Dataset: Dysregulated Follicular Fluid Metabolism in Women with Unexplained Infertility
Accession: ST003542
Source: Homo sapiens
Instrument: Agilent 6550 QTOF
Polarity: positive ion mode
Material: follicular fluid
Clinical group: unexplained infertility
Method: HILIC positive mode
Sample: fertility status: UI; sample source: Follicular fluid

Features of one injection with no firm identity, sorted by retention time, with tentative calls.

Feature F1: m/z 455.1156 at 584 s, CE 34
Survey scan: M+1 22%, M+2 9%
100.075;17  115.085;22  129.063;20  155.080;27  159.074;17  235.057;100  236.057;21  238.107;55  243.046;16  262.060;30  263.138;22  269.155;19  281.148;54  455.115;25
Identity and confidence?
Small ions: 155.080 C7H11N2O2+, 115.085 C5H11N2O+, 100.075 C5H10NO+. Ranked ion formulas (unconfirmed): C13H23N6O10S+ 0.31.

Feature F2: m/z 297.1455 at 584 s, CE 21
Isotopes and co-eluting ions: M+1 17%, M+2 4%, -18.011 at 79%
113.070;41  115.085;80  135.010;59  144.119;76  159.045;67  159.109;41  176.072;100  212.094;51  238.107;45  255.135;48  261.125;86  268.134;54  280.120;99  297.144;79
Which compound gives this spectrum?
Mass differences fit 2 H2O to 261.125, C2H2O to 255.135. Small ions: 115.085 C5H11N2O+, 113.070 C5H9N2O+.

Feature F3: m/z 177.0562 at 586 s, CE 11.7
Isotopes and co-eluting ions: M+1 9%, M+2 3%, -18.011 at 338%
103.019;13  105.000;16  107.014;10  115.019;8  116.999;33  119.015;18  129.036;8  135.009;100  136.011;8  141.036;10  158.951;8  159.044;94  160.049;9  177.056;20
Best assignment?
Probably not a sample metabolite as such: aluminium adduct ion, AlC5H12NO4+. Estimated probability 0.73.

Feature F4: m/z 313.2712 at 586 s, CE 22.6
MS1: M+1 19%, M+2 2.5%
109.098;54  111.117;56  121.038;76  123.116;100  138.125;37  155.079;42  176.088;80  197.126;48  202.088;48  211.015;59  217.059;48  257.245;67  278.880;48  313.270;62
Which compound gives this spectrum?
Best ion formula, uncertain: C19H37O3+. Some main peaks are unassigned, so the spectrum may be mixed.

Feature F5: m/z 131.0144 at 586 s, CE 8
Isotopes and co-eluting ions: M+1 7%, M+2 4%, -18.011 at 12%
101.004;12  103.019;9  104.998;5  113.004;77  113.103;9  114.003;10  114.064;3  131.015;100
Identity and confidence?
Mass differences fit H2O to 113.004, CO to 103.019, CH2O to 101.004.

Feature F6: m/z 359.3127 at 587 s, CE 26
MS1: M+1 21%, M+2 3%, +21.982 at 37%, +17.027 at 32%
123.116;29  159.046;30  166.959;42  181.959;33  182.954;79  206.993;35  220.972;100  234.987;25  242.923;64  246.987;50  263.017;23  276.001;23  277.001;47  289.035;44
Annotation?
Best ion formula, uncertain: C21H43O4+. A better scan would help confirm this. Some main peaks are unassigned, so the spectrum may be mixed.

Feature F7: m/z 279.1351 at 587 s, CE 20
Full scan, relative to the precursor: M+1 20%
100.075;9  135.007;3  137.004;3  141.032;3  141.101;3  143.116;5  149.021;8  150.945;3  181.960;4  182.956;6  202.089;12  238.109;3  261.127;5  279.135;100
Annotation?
Small ions: 141.101 C7H13N2O+, 100.075 C5H10NO+.

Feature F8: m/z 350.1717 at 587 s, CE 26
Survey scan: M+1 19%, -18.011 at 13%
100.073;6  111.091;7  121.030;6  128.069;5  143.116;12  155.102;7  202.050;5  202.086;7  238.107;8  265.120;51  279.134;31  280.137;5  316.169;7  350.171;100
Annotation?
Small ions: 143.116 C7H15N2O+, 111.091 C6H11N2+.

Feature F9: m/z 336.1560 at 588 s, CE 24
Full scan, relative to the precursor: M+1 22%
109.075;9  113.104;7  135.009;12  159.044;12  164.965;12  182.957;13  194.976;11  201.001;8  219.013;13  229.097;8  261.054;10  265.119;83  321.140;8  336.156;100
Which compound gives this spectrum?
Small ions: 109.075 C6H9N2+. Ranked ion formulas (unconfirmed): C21H22NO3+ 0.41.

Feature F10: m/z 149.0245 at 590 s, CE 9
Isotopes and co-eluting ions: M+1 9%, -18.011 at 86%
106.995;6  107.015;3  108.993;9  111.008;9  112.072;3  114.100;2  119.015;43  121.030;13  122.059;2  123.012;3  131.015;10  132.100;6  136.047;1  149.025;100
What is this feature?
Mass differences fit CO to 121.030, CH2O to 119.015.

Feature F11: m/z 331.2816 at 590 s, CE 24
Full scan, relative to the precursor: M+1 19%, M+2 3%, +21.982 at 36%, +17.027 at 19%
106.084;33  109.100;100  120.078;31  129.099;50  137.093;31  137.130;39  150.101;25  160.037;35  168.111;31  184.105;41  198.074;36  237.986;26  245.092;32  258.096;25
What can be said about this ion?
Best ion formula, uncertain: C19H39O4+. Some main peaks are unassigned, so the spectrum may be mixed.

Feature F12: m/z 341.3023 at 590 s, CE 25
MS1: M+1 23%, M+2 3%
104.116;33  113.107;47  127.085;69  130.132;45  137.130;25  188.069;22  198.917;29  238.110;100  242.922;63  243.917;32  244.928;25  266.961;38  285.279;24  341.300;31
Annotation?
Small ions: 127.085 C6H11N2O+, 113.107 C6H13N2+.

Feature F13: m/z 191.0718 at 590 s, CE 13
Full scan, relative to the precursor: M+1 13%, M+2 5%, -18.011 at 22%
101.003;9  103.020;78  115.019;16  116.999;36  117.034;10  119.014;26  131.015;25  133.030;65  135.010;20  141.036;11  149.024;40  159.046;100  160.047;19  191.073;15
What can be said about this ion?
Mass differences fit CH4O to 159.046, C3H6 to 149.024, C4H8 to 135.010. Ranked ion formulas (unconfirmed): C8H15O3S+ 0.47.

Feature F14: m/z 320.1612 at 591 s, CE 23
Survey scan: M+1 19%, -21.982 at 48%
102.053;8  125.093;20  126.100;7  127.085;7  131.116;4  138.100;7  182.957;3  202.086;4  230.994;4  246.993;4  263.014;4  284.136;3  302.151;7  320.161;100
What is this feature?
Mass differences fit H2O to 302.151. Small ions: 127.085 C6H11N2O+.

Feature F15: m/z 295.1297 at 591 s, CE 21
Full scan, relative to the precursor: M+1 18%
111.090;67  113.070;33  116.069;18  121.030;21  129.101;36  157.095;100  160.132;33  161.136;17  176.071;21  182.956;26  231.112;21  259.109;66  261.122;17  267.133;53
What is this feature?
Mass differences fit 2 H2O to 259.109. Small ions: 160.132 C8H18NO2+, 157.095 C7H13N2O2+, 129.101 C6H13N2O+, 116.069 C5H10NO2+, 113.070 C5H9N2O+.

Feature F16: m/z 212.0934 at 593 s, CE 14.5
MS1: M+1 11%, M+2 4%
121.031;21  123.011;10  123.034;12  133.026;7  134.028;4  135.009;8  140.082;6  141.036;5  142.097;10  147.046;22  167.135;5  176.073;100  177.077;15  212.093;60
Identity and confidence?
Mass differences fit 2 H2O to 176.073, C3H9NO2 to 121.031. Ranked ion formulas (unconfirmed): C7H18NO4S+ 0.15.

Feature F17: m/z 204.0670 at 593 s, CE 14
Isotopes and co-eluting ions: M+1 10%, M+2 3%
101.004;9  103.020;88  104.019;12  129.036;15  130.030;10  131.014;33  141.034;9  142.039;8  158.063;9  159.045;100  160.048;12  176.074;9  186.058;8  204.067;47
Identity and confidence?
Mass differences fit CH3NO to 159.045, C2H5NO2 to 129.036.

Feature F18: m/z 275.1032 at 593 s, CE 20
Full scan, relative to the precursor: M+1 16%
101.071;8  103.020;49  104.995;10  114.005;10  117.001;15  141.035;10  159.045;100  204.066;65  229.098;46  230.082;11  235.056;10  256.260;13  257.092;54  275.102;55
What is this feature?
Mass differences fit H2O to 257.092, CH3NO to 230.082, CH2O2 to 229.098. Ranked ion formulas (unconfirmed): C11H19N2O4S+ 0.56. If right, neutral C11H18N2O4S, [M+H]+. If C11H19N2O4S+: peaks explained: 257.092 C11H17N2O3S+, 230.082 C10H16NO3S+, 229.098 C10H17N2O2S+, 204.066 C8H14NO3S+, 159.045 C7H11O2S+, 141.035 C7H9OS+, 103.020 C4H7OS+, 101.071 C4H9N2O+.

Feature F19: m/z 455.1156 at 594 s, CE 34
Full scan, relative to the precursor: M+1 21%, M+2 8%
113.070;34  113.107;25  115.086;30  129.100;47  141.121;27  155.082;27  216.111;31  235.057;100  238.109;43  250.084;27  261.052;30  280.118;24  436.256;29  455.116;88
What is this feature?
Small ions: 115.086 C5H11N2O+, 113.107 C6H13N2+, 113.070 C5H9N2O+. Ranked ion formulas (unconfirmed): C13H23N6O10S+ 0.24.

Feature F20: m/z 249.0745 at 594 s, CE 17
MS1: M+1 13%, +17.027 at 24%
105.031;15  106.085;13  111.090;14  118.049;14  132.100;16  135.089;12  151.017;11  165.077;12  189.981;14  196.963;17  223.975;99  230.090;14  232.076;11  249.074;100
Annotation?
Small ions: 118.049 C4H8NO3+, 106.085 C4H12NO2+.

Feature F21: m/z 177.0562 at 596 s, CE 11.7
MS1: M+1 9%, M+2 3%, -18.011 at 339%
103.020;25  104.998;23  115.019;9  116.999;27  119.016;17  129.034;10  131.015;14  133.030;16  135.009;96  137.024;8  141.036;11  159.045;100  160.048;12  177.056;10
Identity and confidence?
Probably not a sample metabolite as such: aluminium adduct ion, AlC5H12NO4+. Estimated probability 0.73.

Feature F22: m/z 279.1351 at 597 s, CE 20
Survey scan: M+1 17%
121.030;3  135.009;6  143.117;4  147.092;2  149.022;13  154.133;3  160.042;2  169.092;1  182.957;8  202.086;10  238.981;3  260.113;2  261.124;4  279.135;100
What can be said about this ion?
Mass differences fit H2O to 261.124, C5H8O4 to 147.092. Small ions: 143.117 C7H15N2O+.

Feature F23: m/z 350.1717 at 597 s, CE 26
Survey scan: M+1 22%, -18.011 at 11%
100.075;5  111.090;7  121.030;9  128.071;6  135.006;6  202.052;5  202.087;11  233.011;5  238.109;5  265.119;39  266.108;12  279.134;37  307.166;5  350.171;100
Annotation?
Mass differences fit HNCO to 307.166. Small ions: 111.090 C6H11N2+.

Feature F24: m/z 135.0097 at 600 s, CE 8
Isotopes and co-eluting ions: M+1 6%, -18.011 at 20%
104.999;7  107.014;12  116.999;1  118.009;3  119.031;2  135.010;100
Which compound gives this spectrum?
Mass differences fit CO to 107.014, CH2O to 104.999.

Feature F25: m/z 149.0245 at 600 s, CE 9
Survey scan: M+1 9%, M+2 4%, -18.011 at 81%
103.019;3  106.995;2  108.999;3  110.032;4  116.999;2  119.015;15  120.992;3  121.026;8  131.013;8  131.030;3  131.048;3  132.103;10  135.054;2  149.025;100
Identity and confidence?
Mass differences fit H2O to 131.013, CH2O to 119.015, CH4O to 116.999, CH2O2 to 103.019.

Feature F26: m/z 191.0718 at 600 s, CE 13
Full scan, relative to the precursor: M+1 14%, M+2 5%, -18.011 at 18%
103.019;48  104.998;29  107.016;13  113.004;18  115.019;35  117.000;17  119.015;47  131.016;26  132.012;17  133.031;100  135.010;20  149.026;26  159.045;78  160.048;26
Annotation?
Mass differences fit CH4O to 159.045, C3H6 to 149.026, C4H8 to 135.010.

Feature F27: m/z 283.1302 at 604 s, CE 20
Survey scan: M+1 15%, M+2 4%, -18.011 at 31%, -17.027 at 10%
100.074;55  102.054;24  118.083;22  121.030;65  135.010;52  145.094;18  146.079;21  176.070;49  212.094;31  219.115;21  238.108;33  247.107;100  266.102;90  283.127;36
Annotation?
Ion C10H23N2O5S+, likely [M+H]+ of C10H22N2O5S; structure open. Estimated probability 0.75.
Fragment ions: 283.127 = C10H23N2O5S+ precursor; 266.102 = C10H20NO5S+ loss of NH3; 238.108 = C9H20NO4S+ loss of CH3NO; 212.094 = C7H18NO4S+ loss of C3H5NO; 146.079 = C6H12NO3+; 135.010 = C4H7O3S+; 121.030 = C4H9O2S+; 102.054 = C4H8NO2+; 100.074 = C5H10NO+

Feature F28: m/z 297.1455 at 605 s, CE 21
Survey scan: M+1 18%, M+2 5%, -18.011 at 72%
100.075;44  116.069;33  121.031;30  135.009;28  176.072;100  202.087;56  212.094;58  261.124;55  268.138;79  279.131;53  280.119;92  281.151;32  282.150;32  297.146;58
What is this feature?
Mass differences fit NH3 to 280.119, 2 H2O to 261.124. Small ions: 116.069 C5H10NO2+, 100.075 C5H10NO+.

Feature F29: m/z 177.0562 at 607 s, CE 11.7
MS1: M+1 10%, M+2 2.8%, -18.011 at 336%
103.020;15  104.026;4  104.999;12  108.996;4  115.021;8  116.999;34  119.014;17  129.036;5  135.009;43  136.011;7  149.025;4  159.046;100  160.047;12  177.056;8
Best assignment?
Probably not a sample metabolite as such: aluminium adduct ion, AlC5H12NO4+. Estimated probability 0.73.
